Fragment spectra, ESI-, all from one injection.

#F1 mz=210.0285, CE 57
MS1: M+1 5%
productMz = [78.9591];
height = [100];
ion = ["O3P- metaphosphate"]
Identity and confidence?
[M-H]- of C4H10N3O5P, probably Phosphocreatine, CN(CC(=O)O)C(=N)NP(=O)(O)O. Likely class: Carboxylic acids and derivatives. Estimated probability 0.75. RT 9.7 min.
Candidates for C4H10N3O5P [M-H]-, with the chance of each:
- Phosphocreatine, CN(CC(=O)O)C(=N)NP(=O)(O)O, p=0.75
- not listed, p=0.25

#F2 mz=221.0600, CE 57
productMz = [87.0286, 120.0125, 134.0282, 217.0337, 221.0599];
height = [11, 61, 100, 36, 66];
ion = ["", "C3H6NO2S-", "C4H8NO2S-", "", "precursor"]
Best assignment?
[M-H]- of C7H14N2O4S; probably Cystathionine, NC(CCSCC(N)C(=O)O)C(=O)O or a near isomer. Likely class: Carboxylic acids and derivatives. Estimated probability 0.80. RT 9.8 min.
Candidates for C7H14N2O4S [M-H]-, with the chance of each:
- Cystathionine, NC(CCSCC(N)C(=O)O)C(=O)O, p=0.44
- not listed, p=0.56

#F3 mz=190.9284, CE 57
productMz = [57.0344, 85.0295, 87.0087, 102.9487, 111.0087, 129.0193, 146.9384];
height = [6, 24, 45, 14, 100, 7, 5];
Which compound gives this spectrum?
Likely inorganic or metal-containing ion. Estimated probability 0.80. The spectrum may be mixed. RT 9.8 min.

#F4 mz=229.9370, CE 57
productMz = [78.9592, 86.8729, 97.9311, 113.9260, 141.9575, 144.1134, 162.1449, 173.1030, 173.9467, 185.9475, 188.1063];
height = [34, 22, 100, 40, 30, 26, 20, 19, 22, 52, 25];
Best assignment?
Likely inorganic or metal-containing ion. Estimated probability 0.80. RT 9.7 min.

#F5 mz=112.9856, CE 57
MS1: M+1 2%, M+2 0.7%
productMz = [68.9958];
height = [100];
ion = ["CF3-"]
Identity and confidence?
[M-H]- of C2HF3O2, probably Trifluoroacetic acid, O=C(O)C(F)(F)F. Likely class: Carboxylic acids and derivatives. A better scan would help confirm this. Estimated probability 0.77. RT 9.8 min.
Candidates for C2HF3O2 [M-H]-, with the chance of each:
- Trifluoroacetic acid, O=C(O)C(F)(F)F, p=0.77
- not listed, p=0.23

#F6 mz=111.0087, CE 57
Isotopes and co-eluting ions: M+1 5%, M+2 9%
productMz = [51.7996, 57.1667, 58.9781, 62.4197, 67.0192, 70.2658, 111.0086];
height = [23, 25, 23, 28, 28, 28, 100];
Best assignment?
The ion is C5H3O3-. A better scan would help confirm this. RT 9.8 min.

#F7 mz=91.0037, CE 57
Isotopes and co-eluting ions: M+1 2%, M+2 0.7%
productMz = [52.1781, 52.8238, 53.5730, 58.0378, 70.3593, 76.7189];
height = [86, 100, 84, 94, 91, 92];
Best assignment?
Ion formula probably C2H3O4-. A better scan would help confirm this. Some main peaks are unassigned, so the spectrum may be mixed. RT 9.8 min.

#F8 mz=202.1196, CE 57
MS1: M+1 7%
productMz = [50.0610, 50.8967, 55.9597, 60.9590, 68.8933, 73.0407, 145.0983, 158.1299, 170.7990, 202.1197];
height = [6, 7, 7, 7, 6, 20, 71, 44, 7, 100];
ion = ["", "", "", "", "", "C2H5N2O-", "C6H13N2O2-", "C7H16N3O-", "", "precursor"]
Annotation?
[M-H]- of C8H17N3O3; a weak lead is GK dipeptide, NCCCCC(NC(=O)CN)C(=O)O or something close to it. Likely class: Carboxylic acids and derivatives. Estimated probability 0.70. RT 9.8 min.
Candidates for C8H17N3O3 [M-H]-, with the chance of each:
- GK dipeptide, NCCCCC(NC(=O)CN)C(=O)O, p=0.70
- N(6)-glycyl-lysine, NCC(=O)NCCCCC(N)C(=O)O, p=0.03
- not listed, p=0.27

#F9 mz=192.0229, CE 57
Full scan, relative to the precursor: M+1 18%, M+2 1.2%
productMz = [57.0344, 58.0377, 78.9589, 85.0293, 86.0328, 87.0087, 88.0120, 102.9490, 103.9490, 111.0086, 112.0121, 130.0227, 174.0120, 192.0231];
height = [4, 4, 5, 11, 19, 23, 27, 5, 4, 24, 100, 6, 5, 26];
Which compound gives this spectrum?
The ion is C6H7O7-. What was isolated is the M+1 isotope of that ion. RT 9.9 min.

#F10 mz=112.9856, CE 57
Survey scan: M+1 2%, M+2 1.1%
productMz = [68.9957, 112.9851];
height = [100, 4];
ion = ["CF3-", "precursor"]
Best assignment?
Tentatively Trifluoroacetic acid, O=C(O)C(F)(F)F (C2HF3O2, [M-H]-). Likely class: Carboxylic acids and derivatives. Estimated probability 0.55. RT 9.8 min.
Candidates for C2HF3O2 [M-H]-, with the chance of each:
- Trifluoroacetic acid, O=C(O)C(F)(F)F, p=0.55
- 2,2-difluoro-2-hydroxyacetyl fluoride, O=C(F)C(O)(F)F, p=0.10
- 3,3,4-trifluorodioxetane, FC1OOC1(F)F, p=0.04
- not listed, p=0.31

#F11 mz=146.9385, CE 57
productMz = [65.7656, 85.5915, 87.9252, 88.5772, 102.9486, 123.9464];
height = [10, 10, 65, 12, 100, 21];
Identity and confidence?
Likely inorganic or metal-containing ion. Estimated probability 0.80. RT 9.8 min.

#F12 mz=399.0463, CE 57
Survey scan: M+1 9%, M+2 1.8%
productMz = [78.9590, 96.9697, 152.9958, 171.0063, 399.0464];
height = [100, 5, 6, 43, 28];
ion = ["O3P-", "H2O4P-", "C3H6O5P-", "C3H8O6P-", "precursor"]
What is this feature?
Tentatively bis(glycerophospho)glycerol, O=P(O)(OCC(O)CO)OCC(O)COP(=O)(O)OCC(O)CO (C9H22O13P2, [M-H]-). Estimated probability 0.68. RT 9.8 min.
Candidates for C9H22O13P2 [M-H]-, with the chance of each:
- bis(glycerophospho)glycerol, O=P(O)(OCC(O)CO)OCC(O)COP(=O)(O)OCC(O)CO, p=0.68
- O=P(O)(OCC(O)CO)OP(=O)(OCC(O)CO)OCC(O)CO, p=0.06
- not listed, p=0.26

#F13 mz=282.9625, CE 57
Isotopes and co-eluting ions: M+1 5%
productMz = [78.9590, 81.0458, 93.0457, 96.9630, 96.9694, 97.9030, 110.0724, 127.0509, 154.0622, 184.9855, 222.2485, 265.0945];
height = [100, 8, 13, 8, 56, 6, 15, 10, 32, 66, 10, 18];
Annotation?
Likely inorganic or metal-containing ion. A better scan would help confirm this. Estimated probability 0.78. RT 9.8 min.

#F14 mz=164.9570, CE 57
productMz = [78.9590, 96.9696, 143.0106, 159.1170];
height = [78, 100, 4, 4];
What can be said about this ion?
Likely inorganic or metal-containing ion. Estimated probability 0.65. RT 9.8 min.

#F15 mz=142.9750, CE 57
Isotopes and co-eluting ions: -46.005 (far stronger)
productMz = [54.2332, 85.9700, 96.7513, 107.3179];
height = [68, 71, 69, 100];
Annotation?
Ion formula probably C2H4ClO5-. Another ion of the same compound would help confirm this. Some main peaks are unassigned, so the spectrum may be mixed. RT 9.7 min.

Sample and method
Species: Homo sapiens; Rickettsia parkeri
Mass spectrometer: Thermo Q Exactive HF hybrid Orbitrap
Study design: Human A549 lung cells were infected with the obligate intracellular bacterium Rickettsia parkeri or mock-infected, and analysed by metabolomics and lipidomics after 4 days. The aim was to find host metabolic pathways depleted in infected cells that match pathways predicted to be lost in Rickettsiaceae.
Sample: treatment: Rickettsia parkeri infection; time: 4 days; material: A549 cells; strain: A549; genotype: Rickettsia parkeri & human
Study: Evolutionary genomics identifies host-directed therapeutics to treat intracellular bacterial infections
